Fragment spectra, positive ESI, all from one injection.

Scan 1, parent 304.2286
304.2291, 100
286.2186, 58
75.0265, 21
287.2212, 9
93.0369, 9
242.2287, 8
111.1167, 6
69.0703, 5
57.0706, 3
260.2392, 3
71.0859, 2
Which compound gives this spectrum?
Tentative formulas, best first: C16H34NO2S+, score 0.34. Precursor loses H2O to 286.2186. By mass alone: 111.1167 C8H15+, 69.0703 C5H9+, 57.0706 C4H9+. Eluted at 9.9 min.

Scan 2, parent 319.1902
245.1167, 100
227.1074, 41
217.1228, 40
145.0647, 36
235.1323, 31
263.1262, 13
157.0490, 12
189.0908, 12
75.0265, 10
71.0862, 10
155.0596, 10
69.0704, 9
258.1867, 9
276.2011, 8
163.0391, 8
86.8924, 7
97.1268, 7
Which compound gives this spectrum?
Best ion formula, uncertain: C19H27O4+. Eluted at 9.9 min.
Peak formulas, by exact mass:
- m/z 263.1262 C15H19O4+ (loss of C4H8)
- m/z 245.1167 C15H17O3+ (loss of C4H10O)
- m/z 235.1323 C14H19O3+ (loss of C5H8O)
- m/z 217.1228 C14H17O2+
- m/z 189.0908 C12H13O2+
- m/z 163.0391 C9H7O3+
- m/z 157.0490 C7H9O4+
- m/z 145.0647 C10H9O+
- m/z 71.0862 C5H11+
- m/z 69.0704 C5H9+

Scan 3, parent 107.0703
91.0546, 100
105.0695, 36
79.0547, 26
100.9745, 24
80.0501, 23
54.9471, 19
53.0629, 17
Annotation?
The ion is C4H11O3+. This scan alone may not settle the call. Much of the strong signal is not assigned to this ion. Eluted at 9.9 min.

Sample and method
The study covers: Bacteria, Fungi
MS platform: Q Exactive Plus
Material: building material coupon swab
Setting: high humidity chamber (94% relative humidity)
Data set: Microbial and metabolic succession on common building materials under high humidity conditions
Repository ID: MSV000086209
